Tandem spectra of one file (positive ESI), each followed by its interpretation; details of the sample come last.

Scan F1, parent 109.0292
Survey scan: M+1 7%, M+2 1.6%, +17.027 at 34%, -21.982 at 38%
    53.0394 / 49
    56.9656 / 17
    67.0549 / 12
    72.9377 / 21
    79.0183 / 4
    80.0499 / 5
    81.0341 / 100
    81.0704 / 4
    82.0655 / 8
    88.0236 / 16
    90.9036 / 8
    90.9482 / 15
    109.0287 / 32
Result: By mass alone: 81.0341 C5H5O+, 53.0394 C4H5+. No formula scored well. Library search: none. tR 1.6 min. CE 30.

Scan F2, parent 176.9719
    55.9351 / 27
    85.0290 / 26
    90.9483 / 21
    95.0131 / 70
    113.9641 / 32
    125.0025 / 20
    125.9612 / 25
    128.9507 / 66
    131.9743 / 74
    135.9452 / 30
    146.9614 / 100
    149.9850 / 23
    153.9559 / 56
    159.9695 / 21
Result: Likely inorganic or metal-containing ion. The spectrum may be mixed. tR 1.6 min. CE 30.

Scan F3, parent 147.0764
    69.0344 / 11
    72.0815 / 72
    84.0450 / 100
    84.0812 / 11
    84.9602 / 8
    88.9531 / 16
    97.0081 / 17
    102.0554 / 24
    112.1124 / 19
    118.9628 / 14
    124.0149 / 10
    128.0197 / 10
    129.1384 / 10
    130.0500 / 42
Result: By mass alone: 130.0500 C5H8NO3+, 102.0554 C4H8NO2+, 84.0812 C5H10N+, 84.0450 C4H6NO+, 72.0815 C4H10N+, 69.0344 C4H5O+. Possible markers: 84.0450 (glutamate or glutamine fragment). No formula scored well. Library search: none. The spectrum may be mixed. tR 1.6 min. CE 30.

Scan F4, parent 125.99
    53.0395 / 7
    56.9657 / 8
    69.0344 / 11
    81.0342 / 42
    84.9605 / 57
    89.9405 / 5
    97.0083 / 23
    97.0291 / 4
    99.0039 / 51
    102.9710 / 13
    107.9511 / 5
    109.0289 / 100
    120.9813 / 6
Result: No formula scored well. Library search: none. tR 1.6 min. CE 30.

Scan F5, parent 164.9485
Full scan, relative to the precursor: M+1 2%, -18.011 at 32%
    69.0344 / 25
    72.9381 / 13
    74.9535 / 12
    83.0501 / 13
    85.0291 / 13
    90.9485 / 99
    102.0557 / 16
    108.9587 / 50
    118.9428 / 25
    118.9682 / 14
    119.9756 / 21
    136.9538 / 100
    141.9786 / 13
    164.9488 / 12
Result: Likely inorganic or metal-containing ion. tR 1.6 min. CE 30.

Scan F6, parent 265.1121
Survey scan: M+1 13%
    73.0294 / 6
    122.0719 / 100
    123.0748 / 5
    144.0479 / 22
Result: By mass alone: 73.0294 C3H5O2+. No formula scored well. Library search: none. tR 1.6 min. CE 30.

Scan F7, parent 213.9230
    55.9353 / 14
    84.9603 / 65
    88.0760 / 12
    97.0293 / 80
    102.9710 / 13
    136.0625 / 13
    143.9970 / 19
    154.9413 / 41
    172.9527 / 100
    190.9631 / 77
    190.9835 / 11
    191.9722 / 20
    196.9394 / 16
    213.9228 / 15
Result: Likely inorganic or metal-containing ion. The spectrum may be mixed. tR 1.6 min. CE 30.

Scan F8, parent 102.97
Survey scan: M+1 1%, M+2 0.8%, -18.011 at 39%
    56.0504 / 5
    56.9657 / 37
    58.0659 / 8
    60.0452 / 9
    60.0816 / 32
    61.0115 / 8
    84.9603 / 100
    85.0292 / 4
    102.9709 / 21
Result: Likely inorganic or metal-containing ion. tR 1.6 min. CE 30.

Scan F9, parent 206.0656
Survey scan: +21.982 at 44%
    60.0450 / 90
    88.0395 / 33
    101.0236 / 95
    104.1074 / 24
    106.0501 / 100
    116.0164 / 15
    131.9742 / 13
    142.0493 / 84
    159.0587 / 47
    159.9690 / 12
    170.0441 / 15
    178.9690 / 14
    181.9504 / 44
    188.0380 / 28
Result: By mass alone: 106.0501 C3H8NO3+, 101.0236 C4H5O3+, 88.0395 C3H6NO2+, 60.0450 C2H6NO+. No formula scored well. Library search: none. tR 1.6 min. CE 30.

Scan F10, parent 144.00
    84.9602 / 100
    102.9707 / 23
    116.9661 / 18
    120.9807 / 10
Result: Likely inorganic or metal-containing ion. tR 1.6 min. CE 30.

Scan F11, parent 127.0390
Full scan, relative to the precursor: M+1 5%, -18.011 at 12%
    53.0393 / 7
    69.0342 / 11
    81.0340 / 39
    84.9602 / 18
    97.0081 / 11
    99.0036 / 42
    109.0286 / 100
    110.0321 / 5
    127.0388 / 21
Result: By mass alone: 69.0342 C4H5O+, 53.0393 C4H5+. No formula scored well. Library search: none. tR 1.6 min. CE 30.

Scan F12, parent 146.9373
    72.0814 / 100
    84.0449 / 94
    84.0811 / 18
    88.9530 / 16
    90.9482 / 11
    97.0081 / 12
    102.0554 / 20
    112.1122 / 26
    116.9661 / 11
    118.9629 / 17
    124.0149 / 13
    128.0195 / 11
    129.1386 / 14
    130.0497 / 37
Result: No formula scored well. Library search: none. The spectrum may be mixed. tR 1.6 min. CE 30.

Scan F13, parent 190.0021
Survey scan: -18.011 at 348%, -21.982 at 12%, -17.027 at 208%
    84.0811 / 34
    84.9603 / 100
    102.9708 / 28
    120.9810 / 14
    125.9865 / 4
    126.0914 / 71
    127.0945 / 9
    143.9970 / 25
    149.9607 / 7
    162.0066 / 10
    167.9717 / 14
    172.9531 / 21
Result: Likely inorganic or metal-containing ion. tR 1.6 min. CE 30.

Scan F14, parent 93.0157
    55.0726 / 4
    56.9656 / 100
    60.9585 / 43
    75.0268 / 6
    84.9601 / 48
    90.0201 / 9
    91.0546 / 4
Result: Likely inorganic or metal-containing ion. The spectrum may be mixed. tR 1.6 min. CE 30.

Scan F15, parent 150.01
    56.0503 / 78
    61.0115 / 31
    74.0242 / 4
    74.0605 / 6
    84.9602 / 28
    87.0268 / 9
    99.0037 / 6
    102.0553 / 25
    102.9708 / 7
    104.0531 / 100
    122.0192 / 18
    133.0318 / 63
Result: No formula scored well. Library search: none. tR 1.6 min. CE 30.

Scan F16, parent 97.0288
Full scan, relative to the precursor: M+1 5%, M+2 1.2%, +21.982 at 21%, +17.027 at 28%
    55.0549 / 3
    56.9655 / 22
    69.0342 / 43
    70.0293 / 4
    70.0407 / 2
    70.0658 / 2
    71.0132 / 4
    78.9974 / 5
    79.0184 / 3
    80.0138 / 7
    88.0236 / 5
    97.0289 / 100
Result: By mass alone: 79.0184 C5H3O+, 71.0132 C3H3O2+, 69.0342 C4H5O+. No formula scored well. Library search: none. tR 1.6 min. CE 30.

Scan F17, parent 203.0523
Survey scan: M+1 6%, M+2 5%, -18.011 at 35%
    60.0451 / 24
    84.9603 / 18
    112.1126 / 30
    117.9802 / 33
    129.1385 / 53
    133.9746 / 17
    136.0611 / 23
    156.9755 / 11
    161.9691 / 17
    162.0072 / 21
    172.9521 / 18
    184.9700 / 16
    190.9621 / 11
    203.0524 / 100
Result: No formula scored well. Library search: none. tR 1.6 min. CE 30.

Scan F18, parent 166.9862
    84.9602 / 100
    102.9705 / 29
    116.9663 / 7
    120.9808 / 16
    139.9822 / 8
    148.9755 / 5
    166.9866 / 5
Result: Likely inorganic or metal-containing ion. The spectrum may be mixed. tR 1.7 min. CE 30.

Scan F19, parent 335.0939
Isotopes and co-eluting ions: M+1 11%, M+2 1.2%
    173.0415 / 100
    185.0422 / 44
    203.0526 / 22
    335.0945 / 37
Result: No formula scored well. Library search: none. tR 1.7 min. CE 30.

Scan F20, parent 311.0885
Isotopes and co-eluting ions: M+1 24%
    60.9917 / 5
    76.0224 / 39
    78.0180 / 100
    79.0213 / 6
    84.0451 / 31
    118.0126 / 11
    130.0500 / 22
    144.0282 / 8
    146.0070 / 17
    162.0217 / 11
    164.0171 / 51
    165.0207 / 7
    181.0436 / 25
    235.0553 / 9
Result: By mass alone: 130.0500 C5H8NO3+, 84.0451 C4H6NO+. Possible markers: 84.0451 (glutamate or glutamine fragment). No formula scored well. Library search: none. tR 1.7 min. CE 30.

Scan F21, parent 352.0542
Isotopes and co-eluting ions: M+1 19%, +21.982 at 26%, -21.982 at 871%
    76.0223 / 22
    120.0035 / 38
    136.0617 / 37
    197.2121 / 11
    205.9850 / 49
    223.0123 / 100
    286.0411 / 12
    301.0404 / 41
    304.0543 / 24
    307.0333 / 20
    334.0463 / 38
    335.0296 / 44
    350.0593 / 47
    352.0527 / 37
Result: No formula scored well. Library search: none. tR 1.7 min. CE 30.

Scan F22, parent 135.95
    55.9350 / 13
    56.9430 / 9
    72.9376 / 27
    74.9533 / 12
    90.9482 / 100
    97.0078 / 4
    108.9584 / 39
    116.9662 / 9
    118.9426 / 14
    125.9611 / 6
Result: Likely inorganic or metal-containing ion. tR 1.7 min. CE 30.

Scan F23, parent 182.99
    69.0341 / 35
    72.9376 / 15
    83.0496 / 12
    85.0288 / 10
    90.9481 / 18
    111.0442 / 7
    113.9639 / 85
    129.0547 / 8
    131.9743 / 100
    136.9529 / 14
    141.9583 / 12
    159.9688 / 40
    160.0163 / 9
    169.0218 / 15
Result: Likely inorganic or metal-containing ion. tR 1.7 min. CE 30.

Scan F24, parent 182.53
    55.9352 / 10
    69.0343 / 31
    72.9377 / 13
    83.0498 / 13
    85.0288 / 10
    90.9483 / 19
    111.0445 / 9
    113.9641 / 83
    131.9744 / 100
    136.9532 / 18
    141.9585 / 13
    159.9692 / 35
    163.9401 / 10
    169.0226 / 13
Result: Likely inorganic or metal-containing ion. The spectrum may be mixed. tR 1.7 min. CE 30.

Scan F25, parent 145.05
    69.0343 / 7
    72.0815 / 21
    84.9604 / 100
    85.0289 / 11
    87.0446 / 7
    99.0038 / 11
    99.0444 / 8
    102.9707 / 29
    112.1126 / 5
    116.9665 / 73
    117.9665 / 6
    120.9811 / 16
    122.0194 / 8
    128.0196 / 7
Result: By mass alone: 87.0446 C4H7O2+, 85.0289 C4H5O2+, 69.0343 C4H5O+. No formula scored well. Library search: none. The spectrum may be mixed. tR 1.7 min. CE 30.

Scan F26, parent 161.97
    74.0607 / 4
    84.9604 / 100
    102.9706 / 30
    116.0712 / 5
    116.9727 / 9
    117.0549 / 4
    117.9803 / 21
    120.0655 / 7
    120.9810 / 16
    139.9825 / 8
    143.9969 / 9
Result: Likely inorganic or metal-containing ion. The spectrum may be mixed. tR 1.7 min. CE 30.

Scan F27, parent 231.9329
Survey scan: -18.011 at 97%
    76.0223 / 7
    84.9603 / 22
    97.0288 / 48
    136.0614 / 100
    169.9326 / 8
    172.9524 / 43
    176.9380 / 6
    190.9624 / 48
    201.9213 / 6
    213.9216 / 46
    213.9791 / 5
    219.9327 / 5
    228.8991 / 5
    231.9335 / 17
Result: Likely inorganic or metal-containing ion. tR 1.8 min. CE 30.

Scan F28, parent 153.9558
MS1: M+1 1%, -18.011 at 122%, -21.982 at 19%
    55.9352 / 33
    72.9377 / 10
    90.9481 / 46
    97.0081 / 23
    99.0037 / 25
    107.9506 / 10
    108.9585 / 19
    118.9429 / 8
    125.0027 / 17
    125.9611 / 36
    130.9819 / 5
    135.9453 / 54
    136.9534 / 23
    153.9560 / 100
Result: Likely inorganic or metal-containing ion. tR 1.8 min. CE 30.

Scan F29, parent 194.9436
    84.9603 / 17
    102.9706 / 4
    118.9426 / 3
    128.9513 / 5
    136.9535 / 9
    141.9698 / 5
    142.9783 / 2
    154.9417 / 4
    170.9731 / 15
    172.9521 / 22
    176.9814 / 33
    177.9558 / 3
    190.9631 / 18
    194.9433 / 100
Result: Likely inorganic or metal-containing ion. tR 1.8 min. CE 30.

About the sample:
Organism or sample type: Zea mays
MS platform: Thermo Q Exactive Orbitrap
Run details: treatment: control temperature (normal day / normal night); method: positive mode; material: Maize kernel; time: 16 days after pollination; chromatography: Reversed phase; ACE Excel 2 C18-PFP (100 x 2.1mm, 2um)
Study: 2014 Biotron Experiment Metabolites
Repository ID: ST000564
